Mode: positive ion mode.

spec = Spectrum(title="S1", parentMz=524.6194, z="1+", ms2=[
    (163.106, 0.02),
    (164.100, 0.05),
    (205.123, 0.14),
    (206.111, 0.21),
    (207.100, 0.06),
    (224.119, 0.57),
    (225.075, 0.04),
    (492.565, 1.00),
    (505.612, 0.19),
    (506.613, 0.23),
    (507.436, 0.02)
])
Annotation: Reads as inorganic or metal-containing ion. This scan alone may not settle the call. Confidence 0.78. Retention 11.8 min.

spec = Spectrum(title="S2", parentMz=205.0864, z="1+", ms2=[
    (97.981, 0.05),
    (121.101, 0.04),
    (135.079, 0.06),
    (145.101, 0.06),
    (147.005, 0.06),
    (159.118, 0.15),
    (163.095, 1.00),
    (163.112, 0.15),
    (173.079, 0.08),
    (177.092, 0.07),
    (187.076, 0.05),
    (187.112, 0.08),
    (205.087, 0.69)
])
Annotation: The ion is C12H13O3+. This scan alone may not settle the call. Retention 11.8 min.

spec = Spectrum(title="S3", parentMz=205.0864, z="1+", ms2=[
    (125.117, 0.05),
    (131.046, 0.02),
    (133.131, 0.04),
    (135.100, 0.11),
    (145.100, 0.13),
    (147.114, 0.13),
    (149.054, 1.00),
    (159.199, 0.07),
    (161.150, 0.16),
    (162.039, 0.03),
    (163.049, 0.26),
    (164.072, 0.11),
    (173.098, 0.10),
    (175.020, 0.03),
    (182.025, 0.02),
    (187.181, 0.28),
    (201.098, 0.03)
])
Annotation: The ion is C12H13O3+. Possibly formed in the source. Some main peaks are unassigned, so the spectrum may be mixed. Retention 11.8 min.

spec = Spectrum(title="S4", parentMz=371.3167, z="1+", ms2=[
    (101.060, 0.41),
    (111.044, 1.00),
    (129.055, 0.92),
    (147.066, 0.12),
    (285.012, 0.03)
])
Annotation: [M+H]+ of C22H42O4, probably Di(2-ethylhexyl) adipate, CCCCC(CC)COC(=O)CCCCC(=O)OCC(CC)CCCC. Class: Fatty Acyls. Confidence 0.76. Retention 11.9 min.
Candidates for C22H42O4 [M+H]+, with the chance of each: Di(2-ethylhexyl) adipate, CCCCC(CC)COC(=O)CCCCC(=O)OCC(CC)CCCC 0.76 | Dioctyl adipate, CCCCCCCCOC(=O)CCCCC(=O)OCCCCCCCC 0.07 | other 0.17
Assigned peaks: 147.066: C6H11O4+ | 129.055: C6H9O3+ | 111.044: C6H7O2+ | 101.060: C5H9O2+

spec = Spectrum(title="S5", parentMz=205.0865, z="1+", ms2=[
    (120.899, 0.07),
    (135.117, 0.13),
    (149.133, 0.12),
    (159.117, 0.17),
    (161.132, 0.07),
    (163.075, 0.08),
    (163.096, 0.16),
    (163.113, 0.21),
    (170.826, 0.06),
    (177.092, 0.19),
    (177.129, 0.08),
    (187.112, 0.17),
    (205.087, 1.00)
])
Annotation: The ion is C12H13O3+. This scan alone may not settle the call. Retention 12.0 min.

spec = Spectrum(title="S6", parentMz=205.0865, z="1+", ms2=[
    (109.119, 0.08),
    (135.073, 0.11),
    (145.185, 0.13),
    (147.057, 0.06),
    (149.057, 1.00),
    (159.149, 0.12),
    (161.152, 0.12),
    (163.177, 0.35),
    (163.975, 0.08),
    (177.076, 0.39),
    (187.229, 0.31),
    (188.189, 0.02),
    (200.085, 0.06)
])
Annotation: The ion is C12H13O3+. This scan alone may not settle the call. Some main peaks are unassigned, so the spectrum may be mixed. Retention 12.0 min.

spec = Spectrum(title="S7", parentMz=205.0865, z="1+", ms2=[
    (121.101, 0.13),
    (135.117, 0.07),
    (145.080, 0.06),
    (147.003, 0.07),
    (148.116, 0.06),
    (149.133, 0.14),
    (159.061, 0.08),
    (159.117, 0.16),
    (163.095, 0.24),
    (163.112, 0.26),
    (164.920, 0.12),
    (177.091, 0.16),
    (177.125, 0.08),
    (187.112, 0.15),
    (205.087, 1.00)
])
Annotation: Tentative composition C12H13O3+. This scan alone may not settle the call. Retention 12.2 min.

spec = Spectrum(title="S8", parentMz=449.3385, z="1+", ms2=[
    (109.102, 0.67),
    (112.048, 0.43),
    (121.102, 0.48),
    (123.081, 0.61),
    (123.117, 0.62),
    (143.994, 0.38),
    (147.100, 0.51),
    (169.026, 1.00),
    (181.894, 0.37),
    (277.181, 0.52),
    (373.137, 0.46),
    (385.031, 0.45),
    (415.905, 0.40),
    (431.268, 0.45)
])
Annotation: Tentative composition C26H45N2O4+. This scan alone may not settle the call. Retention 12.2 min.

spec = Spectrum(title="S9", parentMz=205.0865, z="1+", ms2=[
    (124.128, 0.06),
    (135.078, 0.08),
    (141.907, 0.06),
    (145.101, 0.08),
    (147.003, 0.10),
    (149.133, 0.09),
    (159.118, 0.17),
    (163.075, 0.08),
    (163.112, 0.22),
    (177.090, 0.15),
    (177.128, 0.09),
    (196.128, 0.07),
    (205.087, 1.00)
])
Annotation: Tentative composition C12H13O3+. This scan alone may not settle the call. Retention 12.3 min.

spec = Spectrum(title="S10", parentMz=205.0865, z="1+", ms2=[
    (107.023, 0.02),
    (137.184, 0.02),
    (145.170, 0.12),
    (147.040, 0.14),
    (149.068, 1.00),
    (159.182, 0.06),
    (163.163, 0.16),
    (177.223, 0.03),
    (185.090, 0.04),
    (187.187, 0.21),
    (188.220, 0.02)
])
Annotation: Tentative composition C12H13O3+. This scan alone may not settle the call. Some main peaks are unassigned, so the spectrum may be mixed. Retention 12.3 min.

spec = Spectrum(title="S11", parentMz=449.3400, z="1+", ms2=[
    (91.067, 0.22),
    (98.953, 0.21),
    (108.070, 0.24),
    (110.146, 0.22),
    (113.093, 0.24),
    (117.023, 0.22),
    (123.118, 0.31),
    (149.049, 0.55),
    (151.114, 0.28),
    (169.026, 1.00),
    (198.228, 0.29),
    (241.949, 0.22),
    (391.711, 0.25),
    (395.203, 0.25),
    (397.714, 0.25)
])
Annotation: Tentative composition C26H45N2O4+. This scan alone may not settle the call. Retention 12.5 min.

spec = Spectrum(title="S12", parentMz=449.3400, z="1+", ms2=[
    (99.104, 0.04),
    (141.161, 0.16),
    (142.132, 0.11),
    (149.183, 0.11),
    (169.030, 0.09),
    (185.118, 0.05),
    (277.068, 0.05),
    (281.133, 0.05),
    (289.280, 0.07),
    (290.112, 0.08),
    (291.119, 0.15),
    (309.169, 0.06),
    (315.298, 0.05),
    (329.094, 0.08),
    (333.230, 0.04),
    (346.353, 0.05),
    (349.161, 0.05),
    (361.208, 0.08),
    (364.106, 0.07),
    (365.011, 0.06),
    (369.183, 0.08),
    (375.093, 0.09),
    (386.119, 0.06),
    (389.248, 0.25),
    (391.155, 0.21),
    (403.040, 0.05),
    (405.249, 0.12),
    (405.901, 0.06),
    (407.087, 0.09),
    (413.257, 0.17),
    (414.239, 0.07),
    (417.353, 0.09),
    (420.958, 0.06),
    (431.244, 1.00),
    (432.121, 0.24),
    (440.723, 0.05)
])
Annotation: Tentative composition C26H45N2O4+. This scan alone may not settle the call. Some main peaks are unassigned, so the spectrum may be mixed. Retention 12.5 min.

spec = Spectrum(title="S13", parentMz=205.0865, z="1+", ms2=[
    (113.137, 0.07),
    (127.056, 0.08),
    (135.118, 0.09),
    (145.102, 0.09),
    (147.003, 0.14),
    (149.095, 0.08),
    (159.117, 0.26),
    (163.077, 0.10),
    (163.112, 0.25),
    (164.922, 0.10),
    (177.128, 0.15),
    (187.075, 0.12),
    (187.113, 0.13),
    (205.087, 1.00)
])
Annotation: Tentative composition C12H13O3+. This scan alone may not settle the call. Retention 12.5 min.

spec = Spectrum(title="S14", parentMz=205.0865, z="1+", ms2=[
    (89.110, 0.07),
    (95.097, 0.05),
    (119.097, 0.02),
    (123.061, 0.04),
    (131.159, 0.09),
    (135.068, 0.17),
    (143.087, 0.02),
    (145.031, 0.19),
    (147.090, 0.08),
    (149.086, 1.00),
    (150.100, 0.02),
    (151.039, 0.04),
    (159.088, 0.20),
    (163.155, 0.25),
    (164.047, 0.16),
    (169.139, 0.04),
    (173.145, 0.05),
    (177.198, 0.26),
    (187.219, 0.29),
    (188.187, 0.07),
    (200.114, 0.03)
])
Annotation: Tentative composition C12H13O3+. This scan alone may not settle the call. Some main peaks are unassigned, so the spectrum may be mixed. Retention 12.5 min.

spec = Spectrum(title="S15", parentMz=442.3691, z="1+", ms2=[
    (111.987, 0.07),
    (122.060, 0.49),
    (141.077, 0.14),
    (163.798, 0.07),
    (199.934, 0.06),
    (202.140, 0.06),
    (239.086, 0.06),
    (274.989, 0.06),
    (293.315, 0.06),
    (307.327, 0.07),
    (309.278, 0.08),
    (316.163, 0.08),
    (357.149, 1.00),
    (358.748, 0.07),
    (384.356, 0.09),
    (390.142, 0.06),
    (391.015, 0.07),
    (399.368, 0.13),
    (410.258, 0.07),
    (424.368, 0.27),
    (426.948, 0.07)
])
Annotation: Small ions: 141.077 C5H9N4O+, 122.060 C7H8NO+. No confident formula. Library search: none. Retention 12.5 min.

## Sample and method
Source: Homo sapiens
Instrument: LTQ Velos ETD
Clinical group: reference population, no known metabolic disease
Material: cerebrospinal fluid
Method: LC-MS/MS lipidomics, positive mode
Study: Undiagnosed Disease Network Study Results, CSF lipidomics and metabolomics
